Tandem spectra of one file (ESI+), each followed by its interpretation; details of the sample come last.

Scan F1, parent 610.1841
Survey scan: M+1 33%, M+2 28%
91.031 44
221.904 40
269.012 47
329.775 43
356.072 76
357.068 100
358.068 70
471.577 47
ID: Likely siloxane background ion. This scan alone may not settle the call. Retention 1760 s. Energy setting: 23.

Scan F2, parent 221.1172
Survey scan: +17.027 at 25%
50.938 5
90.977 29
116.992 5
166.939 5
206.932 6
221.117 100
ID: Best ion formula, uncertain: C13H17O3+. Possibly formed in the source. Retention 1761 s. Energy setting: 23.

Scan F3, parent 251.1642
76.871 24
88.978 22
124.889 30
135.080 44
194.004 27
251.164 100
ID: Best ion formula, uncertain: C15H23O3+. Retention 1761 s. Energy setting: 23.

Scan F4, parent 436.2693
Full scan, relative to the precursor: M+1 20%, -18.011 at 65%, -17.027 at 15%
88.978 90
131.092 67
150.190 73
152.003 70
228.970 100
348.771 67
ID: Best ion formula, uncertain: C24H38NO6+. Another ion of the same compound would help confirm this. Much of the strong signal is not assigned to this ion. Retention 1761 s. Energy setting: 23.

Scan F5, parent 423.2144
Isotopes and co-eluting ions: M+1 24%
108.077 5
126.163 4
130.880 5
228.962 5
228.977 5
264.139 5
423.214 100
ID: Best ion formula, uncertain: C24H32NaO5+. Another ion of the same compound would help confirm this. Retention 1764 s. Energy setting: 23.

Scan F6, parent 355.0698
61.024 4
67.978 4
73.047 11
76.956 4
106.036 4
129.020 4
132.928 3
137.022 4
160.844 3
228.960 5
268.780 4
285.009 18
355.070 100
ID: Likely siloxane background ion. This scan alone may not settle the call. Retention 1764 s. Energy setting: 23.

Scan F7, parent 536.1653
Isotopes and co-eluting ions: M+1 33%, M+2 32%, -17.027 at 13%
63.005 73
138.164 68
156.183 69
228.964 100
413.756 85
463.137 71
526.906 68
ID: Likely siloxane background ion. This scan alone may not settle the call. Retention 1766 s. Energy setting: 23.

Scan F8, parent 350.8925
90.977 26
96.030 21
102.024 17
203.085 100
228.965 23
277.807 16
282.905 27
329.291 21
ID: Likely inorganic or metal-containing ion. This scan alone may not settle the call. Retention 1766 s. Energy setting: 23.

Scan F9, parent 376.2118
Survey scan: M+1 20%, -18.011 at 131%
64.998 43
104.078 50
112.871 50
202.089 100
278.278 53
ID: Best ion formula, uncertain: C21H30NO5+. Another ion of the same compound would help confirm this. Much of the strong signal is not assigned to this ion. Retention 1768 s. Energy setting: 23.

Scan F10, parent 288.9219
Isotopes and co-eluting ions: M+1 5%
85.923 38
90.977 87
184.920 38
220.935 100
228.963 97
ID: Likely inorganic or metal-containing ion. Retention 1769 s. Energy setting: 23.

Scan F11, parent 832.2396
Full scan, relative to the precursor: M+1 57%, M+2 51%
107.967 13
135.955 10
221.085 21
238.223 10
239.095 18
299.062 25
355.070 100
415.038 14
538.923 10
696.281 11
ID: Likely siloxane background ion. Retention 1769 s. Energy setting: 23.

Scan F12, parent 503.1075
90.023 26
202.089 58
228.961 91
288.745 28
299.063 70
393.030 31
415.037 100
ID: Likely siloxane background ion. Retention 1769 s. Energy setting: 23.

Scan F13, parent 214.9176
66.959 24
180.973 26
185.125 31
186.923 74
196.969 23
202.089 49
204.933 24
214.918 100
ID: Likely inorganic or metal-containing ion. Retention 1771 s. Energy setting: 23.

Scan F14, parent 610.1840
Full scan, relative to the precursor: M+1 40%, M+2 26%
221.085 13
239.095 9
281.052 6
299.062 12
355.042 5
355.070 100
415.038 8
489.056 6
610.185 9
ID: Likely siloxane background ion. Retention 1771 s. Energy setting: 23.

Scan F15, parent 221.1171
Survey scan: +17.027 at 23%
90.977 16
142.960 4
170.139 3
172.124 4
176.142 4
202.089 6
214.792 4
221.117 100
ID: Best ion formula, uncertain: C13H17O3+. Possibly formed in the source. Retention 1772 s. Energy setting: 23.

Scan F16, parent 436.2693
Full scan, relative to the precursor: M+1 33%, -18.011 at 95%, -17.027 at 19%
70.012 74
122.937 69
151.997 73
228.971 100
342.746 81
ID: Best ion formula, uncertain: C24H38NO6+. Another ion of the same compound would help confirm this. Much of the strong signal is not assigned to this ion. Retention 1772 s. Energy setting: 23.

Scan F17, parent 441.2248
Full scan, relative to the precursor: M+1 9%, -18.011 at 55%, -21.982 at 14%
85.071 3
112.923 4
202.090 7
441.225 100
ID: Best ion formula, uncertain: C24H34NaO6+. This scan alone may not settle the call. Retention 1772 s. Energy setting: 23.

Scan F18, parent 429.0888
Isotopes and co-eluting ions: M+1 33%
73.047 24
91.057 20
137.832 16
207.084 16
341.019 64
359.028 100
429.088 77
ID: Likely siloxane background ion. Retention 1776 s. Energy setting: 23.

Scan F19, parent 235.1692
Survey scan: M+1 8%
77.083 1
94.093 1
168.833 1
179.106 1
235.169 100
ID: Best ion formula, uncertain: C15H23O2+. Retention 1777 s. Energy setting: 23.

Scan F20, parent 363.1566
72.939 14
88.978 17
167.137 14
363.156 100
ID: Best ion formula, uncertain: C21H24NaO4+. Another ion of the same compound would help confirm this. Retention 1778 s. Energy setting: 23.

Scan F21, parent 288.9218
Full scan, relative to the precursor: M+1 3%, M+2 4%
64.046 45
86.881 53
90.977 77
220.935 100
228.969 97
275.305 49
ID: Likely inorganic or metal-containing ion. Retention 1780 s. Energy setting: 23.

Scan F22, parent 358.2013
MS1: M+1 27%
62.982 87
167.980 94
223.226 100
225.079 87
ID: Best ion formula, uncertain: C21H28NO4+. Much of the strong signal is not assigned to this ion. Retention 1780 s. Energy setting: 23.

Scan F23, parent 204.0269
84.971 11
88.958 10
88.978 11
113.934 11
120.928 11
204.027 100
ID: Likely inorganic or metal-containing ion. Retention 1781 s. Energy setting: 23.

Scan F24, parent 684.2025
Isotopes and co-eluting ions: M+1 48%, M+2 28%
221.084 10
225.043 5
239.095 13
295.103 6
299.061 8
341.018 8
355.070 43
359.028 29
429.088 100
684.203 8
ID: Likely siloxane background ion. Retention 1781 s. Energy setting: 23.

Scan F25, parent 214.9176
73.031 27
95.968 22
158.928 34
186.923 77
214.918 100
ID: Likely inorganic or metal-containing ion. This scan alone may not settle the call. Retention 1781 s. Energy setting: 23.

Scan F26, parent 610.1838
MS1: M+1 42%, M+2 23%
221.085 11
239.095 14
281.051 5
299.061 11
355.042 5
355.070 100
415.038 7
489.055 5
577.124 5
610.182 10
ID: Likely siloxane background ion. Retention 1783 s. Energy setting: 23.

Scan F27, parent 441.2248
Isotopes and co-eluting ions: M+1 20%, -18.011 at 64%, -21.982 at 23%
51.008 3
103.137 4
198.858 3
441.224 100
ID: Best ion formula, uncertain: C24H34NaO6+. Another ion of the same compound would help confirm this. Retention 1783 s. Energy setting: 23.

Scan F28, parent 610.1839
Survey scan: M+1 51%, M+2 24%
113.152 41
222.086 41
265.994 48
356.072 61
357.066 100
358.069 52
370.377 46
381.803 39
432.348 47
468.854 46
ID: Likely siloxane background ion. This scan alone may not settle the call. Retention 1785 s. Energy setting: 23.

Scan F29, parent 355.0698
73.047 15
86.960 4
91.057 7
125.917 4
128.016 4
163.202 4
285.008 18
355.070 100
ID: Likely siloxane background ion. Retention 1785 s. Energy setting: 23.

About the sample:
Sample origin: Homo sapiens
MS platform: Thermo Orbitrap Exploris 240
Study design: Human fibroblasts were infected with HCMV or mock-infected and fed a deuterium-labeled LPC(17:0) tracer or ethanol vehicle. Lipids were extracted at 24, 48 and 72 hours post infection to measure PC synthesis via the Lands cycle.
Time: 48 hours post infection
Strain: HFF-hTERT fibroblasts
Material: cultured fibroblast cells
Treatment: HCMV infection (TB40/E-GFP)
Project: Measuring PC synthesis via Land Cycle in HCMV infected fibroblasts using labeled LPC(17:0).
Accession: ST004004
